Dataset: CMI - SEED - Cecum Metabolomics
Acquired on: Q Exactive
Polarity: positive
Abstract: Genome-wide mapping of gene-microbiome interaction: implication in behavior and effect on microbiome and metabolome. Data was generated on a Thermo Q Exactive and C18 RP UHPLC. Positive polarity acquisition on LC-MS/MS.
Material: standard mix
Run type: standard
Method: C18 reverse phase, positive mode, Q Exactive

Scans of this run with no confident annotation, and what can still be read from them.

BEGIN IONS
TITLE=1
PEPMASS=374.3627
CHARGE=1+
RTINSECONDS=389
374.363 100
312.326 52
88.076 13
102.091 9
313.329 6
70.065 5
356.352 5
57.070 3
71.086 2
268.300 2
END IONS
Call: [M+H]+ of C22H47NO3; a weak lead is 2-[hexadecyl-[2-(2-hydroxyethoxy)ethyl]amino]ethanol, CCCCCCCCCCCCCCCCN(CCO)CCOCCO or something close to it. Estimated probability 0.62.
Candidates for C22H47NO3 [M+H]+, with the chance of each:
- 2-[hexadecyl-[2-(2-hydroxyethoxy)ethyl]amino]ethanol, CCCCCCCCCCCCCCCCN(CCO)CCOCCO, p=62%
- not listed, p=38%
Peak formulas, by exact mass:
- m/z 57.070 C4H9+
- m/z 70.065 C4H8N+
- m/z 88.076 C4H10NO+
- m/z 102.091 C5H12NO+
- m/z 312.326 C20H42NO+ (loss of C2H6O2)
- m/z 356.352 C22H46NO2+ (loss of H2O)
- m/z 374.363 C22H48NO3+ precursor

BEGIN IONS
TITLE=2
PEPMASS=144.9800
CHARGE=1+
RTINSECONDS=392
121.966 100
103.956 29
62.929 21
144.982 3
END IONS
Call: Likely inorganic or metal-containing ion. This scan alone may not settle the call. Estimated probability 0.78.

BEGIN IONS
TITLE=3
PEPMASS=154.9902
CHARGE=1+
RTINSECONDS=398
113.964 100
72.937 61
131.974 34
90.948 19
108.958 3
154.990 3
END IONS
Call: Likely inorganic or metal-containing ion. Estimated probability 0.80.

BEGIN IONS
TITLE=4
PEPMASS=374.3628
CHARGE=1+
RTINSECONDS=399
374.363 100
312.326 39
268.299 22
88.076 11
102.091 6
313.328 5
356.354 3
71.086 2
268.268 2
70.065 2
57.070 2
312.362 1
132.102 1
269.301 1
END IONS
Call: [M+H]+ of C22H47NO3; a weak lead is 2-[hexadecyl-[2-(2-hydroxyethoxy)ethyl]amino]ethanol, CCCCCCCCCCCCCCCCN(CCO)CCOCCO or something close to it. Estimated probability 0.59.
Candidates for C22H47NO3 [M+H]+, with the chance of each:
- 2-[hexadecyl-[2-(2-hydroxyethoxy)ethyl]amino]ethanol, CCCCCCCCCCCCCCCCN(CCO)CCOCCO, p=59%
- not listed, p=41%
Peak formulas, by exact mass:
- m/z 70.065 C4H8N+
- m/z 71.086 C5H11+
- m/z 88.076 C4H10NO+
- m/z 102.091 C5H12NO+
- m/z 268.299 C18H38N+
- m/z 312.326 C20H42NO+ (loss of C2H6O2)
- m/z 374.363 C22H48NO3+ precursor

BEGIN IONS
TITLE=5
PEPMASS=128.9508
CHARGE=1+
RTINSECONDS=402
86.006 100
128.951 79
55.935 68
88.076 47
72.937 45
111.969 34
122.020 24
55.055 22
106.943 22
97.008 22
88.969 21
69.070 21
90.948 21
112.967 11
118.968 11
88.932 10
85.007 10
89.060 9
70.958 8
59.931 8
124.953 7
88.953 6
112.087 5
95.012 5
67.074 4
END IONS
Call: Likely iron adduct ion: FeC2H3NO2+. This scan alone may not settle the call. Estimated probability 0.95.

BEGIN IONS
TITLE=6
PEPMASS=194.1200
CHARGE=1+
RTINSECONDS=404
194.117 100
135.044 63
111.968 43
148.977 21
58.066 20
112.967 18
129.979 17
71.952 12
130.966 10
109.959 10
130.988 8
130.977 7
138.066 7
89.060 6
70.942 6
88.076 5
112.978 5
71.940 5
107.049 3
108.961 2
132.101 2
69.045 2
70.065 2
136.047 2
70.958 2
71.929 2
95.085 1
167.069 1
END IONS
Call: Likely formula C11H15NO2 ([M+H]+, ion C11H16NO2+).

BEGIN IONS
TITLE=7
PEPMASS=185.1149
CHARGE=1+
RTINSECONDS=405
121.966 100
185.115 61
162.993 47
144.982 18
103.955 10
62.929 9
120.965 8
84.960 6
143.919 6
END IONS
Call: Likely inorganic or metal-containing ion. This scan alone may not settle the call. Estimated probability 0.78.

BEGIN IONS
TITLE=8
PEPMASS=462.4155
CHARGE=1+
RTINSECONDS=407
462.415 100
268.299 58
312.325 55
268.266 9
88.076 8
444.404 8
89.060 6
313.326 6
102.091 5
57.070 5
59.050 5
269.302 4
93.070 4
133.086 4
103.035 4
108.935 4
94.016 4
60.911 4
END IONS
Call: Ion formula probably C26H56NO5+. Estimated probability 0.81.
Peak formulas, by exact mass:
- m/z 57.070 C4H9+
- m/z 59.050 C3H7O+
- m/z 88.076 C4H10NO+
- m/z 93.070 C7H9+
- m/z 102.091 C5H12NO+
- m/z 268.299 C18H38N+
- m/z 444.404 C26H54NO4+ (loss of H2O)
- m/z 462.415 C26H56NO5+ precursor

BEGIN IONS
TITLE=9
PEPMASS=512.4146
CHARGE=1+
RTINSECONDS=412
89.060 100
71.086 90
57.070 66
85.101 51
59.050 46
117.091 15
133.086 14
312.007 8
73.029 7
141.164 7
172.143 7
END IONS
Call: [M+NH4]+ of C26H54O8; a weak lead is Dodecylheptaglycol, CCCCCCCCCCCCOCCOCCOCCOCCOCCOCCOCCO or something close to it. Estimated probability 0.52.
Peak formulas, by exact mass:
- m/z 57.070 C4H9+
- m/z 59.050 C3H7O+
- m/z 71.086 C5H11+
- m/z 73.029 C3H5O2+
- m/z 85.101 C6H13+
- m/z 89.060 C4H9O2+
- m/z 117.091 C6H13O2+
- m/z 133.086 C6H13O3+
- m/z 141.164 C10H21+

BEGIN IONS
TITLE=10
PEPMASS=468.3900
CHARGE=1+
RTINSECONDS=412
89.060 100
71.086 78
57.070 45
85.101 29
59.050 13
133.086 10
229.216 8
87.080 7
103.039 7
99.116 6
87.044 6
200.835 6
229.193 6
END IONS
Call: [M+NH4]+ of C24H50O7; a weak lead is Hexaethylene glycol monododecyl ether, CCCCCCCCCCCCOCCOCCOCCOCCOCCOCCO or something close to it. Class: Organooxygen compounds. Estimated probability 0.57.
Candidates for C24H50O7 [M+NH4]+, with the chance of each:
- Hexaethylene glycol monododecyl ether, CCCCCCCCCCCCOCCOCCOCCOCCOCCOCCO, p=57%
- not listed, p=43%
Peak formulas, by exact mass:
- m/z 57.070 C4H9+
- m/z 59.050 C3H7O+
- m/z 71.086 C5H11+
- m/z 85.101 C6H13+
- m/z 87.044 C4H7O2+
- m/z 87.080 C5H11O+
- m/z 99.116 C7H15+
- m/z 103.039 C4H7O3+
- m/z 229.216 C14H29O2+

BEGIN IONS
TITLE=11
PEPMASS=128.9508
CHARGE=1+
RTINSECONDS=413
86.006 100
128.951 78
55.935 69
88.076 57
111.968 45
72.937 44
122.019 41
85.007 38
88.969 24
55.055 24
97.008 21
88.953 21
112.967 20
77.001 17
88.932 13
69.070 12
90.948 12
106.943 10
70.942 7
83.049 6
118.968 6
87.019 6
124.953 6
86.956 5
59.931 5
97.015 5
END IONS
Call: Likely iron adduct ion: FeC2H3NO2+. This scan alone may not settle the call. Estimated probability 0.95.

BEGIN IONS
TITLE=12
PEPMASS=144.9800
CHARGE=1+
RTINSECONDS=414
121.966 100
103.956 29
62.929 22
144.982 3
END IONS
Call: Likely inorganic or metal-containing ion. This scan alone may not settle the call. Estimated probability 0.78.

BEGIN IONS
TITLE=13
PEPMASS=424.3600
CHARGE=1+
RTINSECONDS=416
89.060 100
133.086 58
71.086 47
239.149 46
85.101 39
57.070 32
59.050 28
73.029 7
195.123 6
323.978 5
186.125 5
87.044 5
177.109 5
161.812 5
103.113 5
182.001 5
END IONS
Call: Low-mass fragments fit 133.086 C6H13O3+, 89.060 C4H9O2+, 87.044 C4H7O2+, 85.101 C6H13+, 73.029 C3H5O2+, 71.086 C5H11+, 59.050 C3H7O+, 57.070 C4H9+. Commonly read as 133.086 (polyethylene glycol unit), 89.060 (polyethylene glycol unit), though other structures fit. No formula scored well. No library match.

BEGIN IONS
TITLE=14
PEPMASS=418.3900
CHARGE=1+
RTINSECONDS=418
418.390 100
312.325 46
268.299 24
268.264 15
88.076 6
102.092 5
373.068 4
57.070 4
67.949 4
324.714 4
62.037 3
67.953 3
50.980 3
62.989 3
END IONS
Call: Likely formula C24H51NO4 ([M+H]+, ion C24H52NO4+). Estimated probability 0.71.
Candidates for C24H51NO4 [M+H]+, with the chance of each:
- CCCCCCCCCCCCCCCCN(CCOCCO)CCOCCO, p=15%
- not listed, p=85%
Peak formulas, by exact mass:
- m/z 57.070 C4H9+
- m/z 88.076 C4H10NO+
- m/z 102.092 C5H12NO+
- m/z 268.299 C18H38N+
- m/z 312.325 C20H42NO+
- m/z 418.390 C24H52NO4+ precursor

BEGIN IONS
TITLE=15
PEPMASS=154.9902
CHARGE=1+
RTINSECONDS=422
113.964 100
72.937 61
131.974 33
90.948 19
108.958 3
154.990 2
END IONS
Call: Likely inorganic or metal-containing ion. Estimated probability 0.80.

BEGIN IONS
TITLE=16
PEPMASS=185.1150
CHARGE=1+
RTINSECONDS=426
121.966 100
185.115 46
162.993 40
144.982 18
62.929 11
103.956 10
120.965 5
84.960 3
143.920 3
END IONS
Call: Likely inorganic or metal-containing ion. Estimated probability 0.80.

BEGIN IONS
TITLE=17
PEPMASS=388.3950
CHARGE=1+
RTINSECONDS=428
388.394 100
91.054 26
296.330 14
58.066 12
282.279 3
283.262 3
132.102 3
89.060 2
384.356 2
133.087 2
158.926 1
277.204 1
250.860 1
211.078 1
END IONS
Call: Low-mass fragments fit 132.102 C6H14NO2+, 91.054 C7H7+, 89.060 C4H9O2+, 58.066 C3H8N+. Commonly read as 91.054 (benzyl or tropylium), though other structures fit. No formula scored well. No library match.

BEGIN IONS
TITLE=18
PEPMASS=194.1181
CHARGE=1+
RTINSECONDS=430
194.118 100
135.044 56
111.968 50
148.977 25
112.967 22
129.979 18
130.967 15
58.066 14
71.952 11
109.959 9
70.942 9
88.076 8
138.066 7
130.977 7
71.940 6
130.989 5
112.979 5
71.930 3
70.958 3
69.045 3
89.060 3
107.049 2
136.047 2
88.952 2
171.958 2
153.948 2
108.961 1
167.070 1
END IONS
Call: Likely formula C11H16NO2 ([M]+, ion C11H16NO2+).

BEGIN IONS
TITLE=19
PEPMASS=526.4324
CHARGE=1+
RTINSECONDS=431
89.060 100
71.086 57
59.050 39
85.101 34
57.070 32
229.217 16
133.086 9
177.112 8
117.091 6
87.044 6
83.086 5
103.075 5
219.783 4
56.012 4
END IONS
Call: Likely formula C27H56O8 ([M+NH4]+, ion C27H60NO8+). Estimated probability 0.90.
Candidates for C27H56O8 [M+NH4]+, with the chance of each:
- CCCCCCCCCCOCC(C)OCC(C)OCC(C)OCCOCCOCCOCCO (in silico), p=18%
- not listed, p=82%
Peak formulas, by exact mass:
- m/z 57.070 C4H9+
- m/z 59.050 C3H7O+
- m/z 71.086 C5H11+
- m/z 83.086 C6H11+
- m/z 85.101 C6H13+
- m/z 87.044 C4H7O2+
- m/z 103.075 C5H11O2+
- m/z 117.091 C6H13O2+
- m/z 229.217 C14H29O2+
